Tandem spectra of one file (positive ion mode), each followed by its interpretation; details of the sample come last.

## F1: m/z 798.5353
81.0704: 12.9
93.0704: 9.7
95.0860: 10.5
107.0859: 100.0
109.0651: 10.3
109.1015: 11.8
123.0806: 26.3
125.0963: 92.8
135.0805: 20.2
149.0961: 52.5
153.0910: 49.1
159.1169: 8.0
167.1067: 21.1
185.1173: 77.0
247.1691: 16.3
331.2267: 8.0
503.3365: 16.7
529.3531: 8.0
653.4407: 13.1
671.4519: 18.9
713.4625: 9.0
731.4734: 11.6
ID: Tentatively COC(=O)C(C)C1OC(CC2CC(OC)C(C)C3(O2)OC(C)(C2CCC(C)(C4OC(C5OC(O)(COC(C)=O)C(C)CC5C)CC4C)O2)CC3C)CCC1C or a related isomer (C43H72O12, [M+NH4]+). (p = 0.52). tR 15.1 min.
Chance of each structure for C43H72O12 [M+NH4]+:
0.20 COC(=O)C(C)C1OC(CC2CC(OC)C(C)C3(O2)OC(C)(C2CCC(C)(C4OC(C5OC(O)(COC(C)=O)C(C)CC5C)CC4C)O2)CC3C)CCC1C
0.03 COC1CC(CC2CCC(C)C(C(C)C(=O)O)O2)OC2(OC(C)(C3CCC(C)(C4OC(C5OC(COC(C)=O)(OC)C(C)CC5C)CC4C)O3)CC2C)C1C (in silico)
0.77 none of these

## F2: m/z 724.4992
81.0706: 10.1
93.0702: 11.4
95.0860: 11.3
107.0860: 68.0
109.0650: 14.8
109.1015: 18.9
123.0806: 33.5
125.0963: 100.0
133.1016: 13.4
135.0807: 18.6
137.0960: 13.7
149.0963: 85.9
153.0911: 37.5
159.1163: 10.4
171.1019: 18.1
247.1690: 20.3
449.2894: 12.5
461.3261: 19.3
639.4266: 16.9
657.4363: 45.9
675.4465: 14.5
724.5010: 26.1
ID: Assigned ions: 657.4363 C39H61O8+, 149.0963 C10H13O+, 125.0963 C8H13O+, 107.0860 C8H11+. Tentatively COC1CC(CC2CCC(C)C(C(C)C(=O)O)O2)OC2(OC(C)(C3CCC(C)(C4OC(C5OC(C=O)C(C)CC5C)CC4C)O3)CC2C)C1C or a related isomer (C40H66O10, [M+NH4]+). (p = 0.52). tR 15.1 min.
Chance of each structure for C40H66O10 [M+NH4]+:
0.27 COC1CC(CC2CCC(C)C(C(C)C(=O)O)O2)OC2(OC(C)(C3CCC(C)(C4OC(C5OC(C=O)C(C)CC5C)CC4C)O3)CC2C)C1C
0.73 none of these

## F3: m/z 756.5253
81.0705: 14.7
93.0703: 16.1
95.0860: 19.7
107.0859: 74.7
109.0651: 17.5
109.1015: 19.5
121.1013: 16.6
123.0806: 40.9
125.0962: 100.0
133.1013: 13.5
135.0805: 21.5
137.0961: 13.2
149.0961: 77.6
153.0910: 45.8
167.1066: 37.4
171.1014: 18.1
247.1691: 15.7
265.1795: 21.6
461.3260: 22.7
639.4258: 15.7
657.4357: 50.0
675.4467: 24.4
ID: Tentatively COCC1(O)OC(C2CC(C)C(C3(C)CCC(C4(C)CC(C)C5(OC(CC6CCC(C)C(C(C)C(=O)O)O6)CC(OC)C5C)O4)O3)O2)C(C)CC1C or a related isomer (C41H70O11, [M+NH4]+). (p = 0.52). tR 15.2 min.

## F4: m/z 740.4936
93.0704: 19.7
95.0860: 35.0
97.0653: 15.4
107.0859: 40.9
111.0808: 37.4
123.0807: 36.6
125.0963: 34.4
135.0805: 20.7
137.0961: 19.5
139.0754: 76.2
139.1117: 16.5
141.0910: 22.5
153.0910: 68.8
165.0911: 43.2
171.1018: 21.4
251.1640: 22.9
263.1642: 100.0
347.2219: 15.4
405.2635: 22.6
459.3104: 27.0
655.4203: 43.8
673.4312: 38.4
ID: Ion C40H70NO11+, likely [M+NH4]+ of C40H66O11; structure open. (p = 0.89). tR 15.2 min.

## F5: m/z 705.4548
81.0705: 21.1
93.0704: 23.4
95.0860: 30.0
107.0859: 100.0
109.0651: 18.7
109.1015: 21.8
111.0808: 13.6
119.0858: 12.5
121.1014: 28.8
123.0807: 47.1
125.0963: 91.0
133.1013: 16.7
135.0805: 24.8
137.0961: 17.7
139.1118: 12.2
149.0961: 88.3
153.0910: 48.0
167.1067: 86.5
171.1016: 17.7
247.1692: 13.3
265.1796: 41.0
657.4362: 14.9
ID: Best ion formula, uncertain: C40H65O10+. (p = 0.61). tR 15.5 min.

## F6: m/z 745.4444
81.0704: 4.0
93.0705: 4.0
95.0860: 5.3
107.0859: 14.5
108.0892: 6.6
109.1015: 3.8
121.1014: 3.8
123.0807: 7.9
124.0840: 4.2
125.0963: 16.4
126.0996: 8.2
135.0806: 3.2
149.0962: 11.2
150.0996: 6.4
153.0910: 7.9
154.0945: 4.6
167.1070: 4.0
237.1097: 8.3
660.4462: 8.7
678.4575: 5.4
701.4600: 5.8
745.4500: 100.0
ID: By mass alone: 149.0962 C10H13O+, 125.0963 C8H13O+, 123.0807 C8H11O+, 107.0859 C8H11+, 95.0860 C7H11+. tR 15.5 min.

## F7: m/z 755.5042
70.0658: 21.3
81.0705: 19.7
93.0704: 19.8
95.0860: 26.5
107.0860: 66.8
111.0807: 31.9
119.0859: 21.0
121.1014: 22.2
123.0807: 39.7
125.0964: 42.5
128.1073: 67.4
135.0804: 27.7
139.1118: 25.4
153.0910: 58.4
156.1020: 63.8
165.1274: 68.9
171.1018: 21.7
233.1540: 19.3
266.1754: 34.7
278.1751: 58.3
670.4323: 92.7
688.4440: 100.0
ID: Ranked ion formulas (unconfirmed): C40H71N2O11+, score 0.11. By mass alone: 165.1274 C11H17O+, 156.1020 C8H14NO2+, 128.1073 C7H14NO+, 125.0964 C8H13O+, 107.0860 C8H11+. tR 15.5 min.

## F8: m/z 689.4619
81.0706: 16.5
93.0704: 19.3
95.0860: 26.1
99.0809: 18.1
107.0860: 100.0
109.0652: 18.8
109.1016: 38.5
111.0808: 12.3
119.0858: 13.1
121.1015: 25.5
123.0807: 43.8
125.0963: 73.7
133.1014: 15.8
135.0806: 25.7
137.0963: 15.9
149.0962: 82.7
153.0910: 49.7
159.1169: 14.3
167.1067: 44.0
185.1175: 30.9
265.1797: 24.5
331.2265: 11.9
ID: Ion formula C40H65O9+; adduct and structure open. (p = 0.94). tR 15.6 min.
Chance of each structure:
0.29 Nigericin, COC1CC(CC2CCC(C)C(C(C)C(=O)O)O2)OC2(OC(C)(C3CCC(C)(C4OC(C5OC(O)(CO)C(C)CC5C)CC4C)O3)CC2C)C1C as [M+H-2H2O]+
0.05 COC1CC(CC2CCC(C)C(C(C)C(=O)O)O2)OC2(OC(C)(C3CCC(C)(C4OC(C5OC(C=O)C(C)CC5C)CC4C)O3)CC2C)C1C as [M+H-H2O]+
0.66 none of these

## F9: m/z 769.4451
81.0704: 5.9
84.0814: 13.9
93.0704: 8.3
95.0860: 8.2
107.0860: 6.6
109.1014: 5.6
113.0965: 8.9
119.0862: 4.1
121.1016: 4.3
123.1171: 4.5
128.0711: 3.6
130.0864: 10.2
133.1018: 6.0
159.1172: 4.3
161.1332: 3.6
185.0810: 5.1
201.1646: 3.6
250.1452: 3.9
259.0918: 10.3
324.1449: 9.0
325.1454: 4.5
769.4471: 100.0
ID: By mass alone: 130.0864 C6H12NO2+, 113.0965 C7H13O+, 95.0860 C7H11+, 93.0704 C7H9+, 84.0814 C5H10N+. tR 15.6 min.

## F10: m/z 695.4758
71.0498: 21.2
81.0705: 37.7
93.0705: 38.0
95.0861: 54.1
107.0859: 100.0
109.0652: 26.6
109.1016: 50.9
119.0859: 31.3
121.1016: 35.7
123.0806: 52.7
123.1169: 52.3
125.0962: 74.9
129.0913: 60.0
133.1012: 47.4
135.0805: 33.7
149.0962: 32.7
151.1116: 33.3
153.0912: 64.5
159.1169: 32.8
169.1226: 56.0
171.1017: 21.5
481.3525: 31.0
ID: Best ion formula, uncertain: C39H67O10+. (p = 0.79). tR 15.6 min.
Chance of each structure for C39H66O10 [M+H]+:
0.04 CC1CC(C)C(O)(CO)OC1C1CC(C)C(C2(C)CCC(C3(C)CC(C)C4(OC(CC5CCC(C)C(C(C)C(=O)O)O5)CCC4C)O3)O2)O1
0.04 COC1CC(CC2CCC(C)C(C(C)C(=O)O)O2)OC2(OC(C)(C3CCC(C)(C4OC(C5OC(O)C(C)CC5C)CC4C)O3)CC2C)C1C
0.04 CC(=CC(C)C(=O)O)CCC(O)CC1CC(O)C(C)C2(O1)OC(C)(C1CCC(C)(C3OC(C4OC(CO)C(C)CC4C)CC3C)O1)CC2C
0.88 none of these

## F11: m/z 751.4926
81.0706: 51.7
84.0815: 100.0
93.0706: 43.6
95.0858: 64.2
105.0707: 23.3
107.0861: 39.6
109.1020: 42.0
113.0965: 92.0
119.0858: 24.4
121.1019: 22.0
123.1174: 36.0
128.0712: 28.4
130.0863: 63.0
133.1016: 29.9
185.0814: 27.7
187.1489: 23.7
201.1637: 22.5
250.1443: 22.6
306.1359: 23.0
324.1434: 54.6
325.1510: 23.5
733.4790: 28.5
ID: By mass alone: 130.0863 C6H12NO2+, 123.1174 C9H15+, 113.0965 C7H13O+, 107.0861 C8H11+, 95.0858 C7H11+. tR 15.6 min.

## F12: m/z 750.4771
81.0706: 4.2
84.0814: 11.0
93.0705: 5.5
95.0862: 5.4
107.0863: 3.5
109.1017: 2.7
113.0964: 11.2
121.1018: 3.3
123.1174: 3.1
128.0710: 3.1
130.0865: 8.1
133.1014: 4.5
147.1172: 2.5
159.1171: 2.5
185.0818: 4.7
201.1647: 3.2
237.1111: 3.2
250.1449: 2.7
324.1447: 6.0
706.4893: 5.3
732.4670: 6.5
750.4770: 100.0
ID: Precursor loses H2O to 732.4670, CO2 to 706.4893. By mass alone: 133.1014 C10H13+, 130.0865 C6H12NO2+, 121.1018 C9H13+, 113.0964 C7H13O+, 93.0705 C7H9+. tR 15.6 min.

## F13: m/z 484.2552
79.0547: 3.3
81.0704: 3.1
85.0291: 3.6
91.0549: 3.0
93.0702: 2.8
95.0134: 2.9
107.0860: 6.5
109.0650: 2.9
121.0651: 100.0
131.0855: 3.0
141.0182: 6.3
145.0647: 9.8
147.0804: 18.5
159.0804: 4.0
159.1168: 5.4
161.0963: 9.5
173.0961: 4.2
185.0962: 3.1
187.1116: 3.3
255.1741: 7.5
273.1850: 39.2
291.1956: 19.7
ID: Ranked ion formulas (unconfirmed): C24H38NO9+, score 0.21. By mass alone: 147.0804 C10H11O+, 145.0647 C10H9O+, 141.0182 C6H5O4+, 121.0651 C8H9O+, 107.0860 C8H11+. tR 15.6 min.

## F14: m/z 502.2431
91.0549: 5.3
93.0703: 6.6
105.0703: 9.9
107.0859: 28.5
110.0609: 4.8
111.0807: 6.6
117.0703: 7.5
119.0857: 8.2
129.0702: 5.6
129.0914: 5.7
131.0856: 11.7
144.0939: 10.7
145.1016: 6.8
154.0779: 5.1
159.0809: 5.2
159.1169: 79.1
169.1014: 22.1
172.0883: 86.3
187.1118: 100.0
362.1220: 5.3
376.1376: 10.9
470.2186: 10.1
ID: Peaks explained: 470.2186 C26H32NO7+, 187.1118 C13H15O+, 169.1014 C13H13+, 159.1169 C12H15+, 131.0856 C10H11+, 107.0859 C8H11+. Ion C27H36NO8+, likely [M+H]+ of C27H35NO8; structure open. (p = 0.77). tR 15.7 min.
Chance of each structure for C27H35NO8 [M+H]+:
0.14 Sedecamycin, CC(=O)OC1C=CC(C)=CCC(O)C=CC(C)=CC(NC(=O)C(C)=O)C2(C)C(=O)OC(C1)C(C)C2=O
0.86 none of these

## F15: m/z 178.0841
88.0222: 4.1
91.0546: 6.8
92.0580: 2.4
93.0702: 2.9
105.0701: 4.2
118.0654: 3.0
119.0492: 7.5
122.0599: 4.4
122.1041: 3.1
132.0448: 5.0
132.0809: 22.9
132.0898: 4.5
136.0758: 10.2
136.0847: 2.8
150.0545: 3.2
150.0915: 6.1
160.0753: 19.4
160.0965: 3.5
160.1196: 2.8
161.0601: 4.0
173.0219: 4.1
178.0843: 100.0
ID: By mass alone: 136.0758 C8H10NO+, 122.0599 C7H8NO+, 93.0702 C7H9+. tR 15.7 min.

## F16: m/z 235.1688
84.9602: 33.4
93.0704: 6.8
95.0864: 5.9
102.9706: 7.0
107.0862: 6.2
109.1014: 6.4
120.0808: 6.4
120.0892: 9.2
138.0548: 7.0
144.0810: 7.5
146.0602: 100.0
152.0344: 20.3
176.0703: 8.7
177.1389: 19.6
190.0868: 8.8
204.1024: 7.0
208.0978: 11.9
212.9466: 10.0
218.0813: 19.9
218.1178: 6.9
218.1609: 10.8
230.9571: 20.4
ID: By mass alone: 109.1014 C8H13+, 107.0862 C8H11+, 93.0704 C7H9+. tR 15.7 min.

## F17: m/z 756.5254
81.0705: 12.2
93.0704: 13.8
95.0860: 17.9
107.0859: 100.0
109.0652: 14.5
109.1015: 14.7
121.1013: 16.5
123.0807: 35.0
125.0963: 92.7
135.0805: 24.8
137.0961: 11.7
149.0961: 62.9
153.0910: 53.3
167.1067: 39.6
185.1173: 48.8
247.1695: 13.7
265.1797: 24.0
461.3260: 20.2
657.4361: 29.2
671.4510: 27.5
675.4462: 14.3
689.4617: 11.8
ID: Ion C41H74NO11+, likely [M+NH4]+ of C41H70O11; structure open. (p = 0.99). tR 15.8 min.
Chance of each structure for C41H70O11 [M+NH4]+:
0.08 COC1CC(CC2CCC(C)C(C(C)C(=O)O)O2)OC2(OC(C)(C3CCC(C)(C4OC(C5OC(CO)(OC)C(C)CC5C)CC4C)O3)CC2C)C1C
0.04 COCC1(O)OC(C2CC(C)C(C3(C)CCC(C4(C)CC(C)C5(OC(CC6CCC(C)C(C(C)C(=O)O)O6)CC(OC)C5C)O4)O3)O2)C(C)CC1C
0.04 COC(=O)C(C)C1OC(CC2CC(OC)C(C)C3(O2)OC(C)(C2CCC(C)(C4OC(C5OC(O)(CO)C(C)CC5C)CC4C)O2)CC3C)CCC1C (in silico)
0.04 COC1CC(CC(O)CCC(C)C=C(C)C(=O)O)OC2(OC(C)(C3CCC(C)(C4OC(C5OC(OC)(OC)C(C)CC5C)CC4C)O3)CC2C)C1C
0.80 none of these

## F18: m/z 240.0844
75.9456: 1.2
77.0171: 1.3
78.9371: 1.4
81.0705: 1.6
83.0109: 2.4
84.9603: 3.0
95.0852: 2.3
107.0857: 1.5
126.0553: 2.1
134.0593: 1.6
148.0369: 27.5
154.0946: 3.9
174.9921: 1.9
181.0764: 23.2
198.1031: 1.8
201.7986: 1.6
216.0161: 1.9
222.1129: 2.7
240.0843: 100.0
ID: By mass alone: 126.0553 C6H8NO2+, 95.0852 C7H11+. tR 15.8 min.

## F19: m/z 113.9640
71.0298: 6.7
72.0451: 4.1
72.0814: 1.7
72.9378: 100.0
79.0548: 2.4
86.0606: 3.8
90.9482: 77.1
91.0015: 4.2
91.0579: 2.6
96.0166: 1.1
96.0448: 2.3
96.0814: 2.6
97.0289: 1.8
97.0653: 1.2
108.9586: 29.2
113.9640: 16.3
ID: Probably not a sample metabolite as such: iron adduct ion, FeC2H4NO+. (p = 0.97). tR 15.8 min.

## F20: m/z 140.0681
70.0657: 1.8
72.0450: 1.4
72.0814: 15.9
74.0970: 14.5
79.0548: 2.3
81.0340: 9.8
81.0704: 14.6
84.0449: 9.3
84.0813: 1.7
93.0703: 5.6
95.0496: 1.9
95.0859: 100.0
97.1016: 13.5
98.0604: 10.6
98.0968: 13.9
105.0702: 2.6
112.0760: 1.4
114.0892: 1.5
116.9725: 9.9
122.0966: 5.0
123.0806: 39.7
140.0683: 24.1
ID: By mass alone: 98.0604 C5H8NO+, 84.0449 C4H6NO+. tR 15.8 min.

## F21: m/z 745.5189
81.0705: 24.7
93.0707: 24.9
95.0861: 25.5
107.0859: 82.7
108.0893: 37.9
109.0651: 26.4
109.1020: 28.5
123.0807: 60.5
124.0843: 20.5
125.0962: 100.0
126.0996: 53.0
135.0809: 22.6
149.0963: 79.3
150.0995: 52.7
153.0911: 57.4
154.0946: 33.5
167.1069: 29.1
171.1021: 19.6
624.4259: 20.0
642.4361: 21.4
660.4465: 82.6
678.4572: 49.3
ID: Best ion formula, uncertain: C39H73N2O11+. This ion alone may not settle the call. (p = 0.58). tR 15.8 min.

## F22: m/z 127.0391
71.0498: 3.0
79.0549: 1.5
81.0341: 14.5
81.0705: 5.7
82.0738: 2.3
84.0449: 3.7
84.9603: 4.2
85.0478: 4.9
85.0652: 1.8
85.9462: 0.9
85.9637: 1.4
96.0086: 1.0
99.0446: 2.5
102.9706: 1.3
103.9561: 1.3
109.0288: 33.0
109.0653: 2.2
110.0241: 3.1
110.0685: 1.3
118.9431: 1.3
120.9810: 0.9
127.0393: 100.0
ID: Best ion formula, uncertain: C6H7O3+. This ion alone may not settle the call. (p = 0.77). tR 15.9 min.

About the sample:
Source: Streptomyces sp. 11-1-2
Acquired on: Q Exactive
Study design: Streptomyces sp. 11-1-2, a potato scab pathogen, was cultured on two nutrient-rich agar media to profile its specialized metabolites, including the phytotoxins nigericin and geldanamycin. Extracts from strain cultures were compared with medium-only controls.
Preparation in this study: Agar plate cultures extracted with ethyl acetate, dried, redissolved in methanol; Vanquish UHPLC, C18 column, water/acetonitrile with formic acid gradient, Q Exactive Orbitrap, mixed polarity mode.
Sample metadata: time: 14 days; strain: 11-1-2; genotype: wild type; material: agar culture ethyl acetate extract; medium: yeast extract-malt extract-starch agar
Dataset: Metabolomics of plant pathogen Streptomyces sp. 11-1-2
Tags: Streptomyces, Phytotoxin, Plant pathogen, metabolomics
Repository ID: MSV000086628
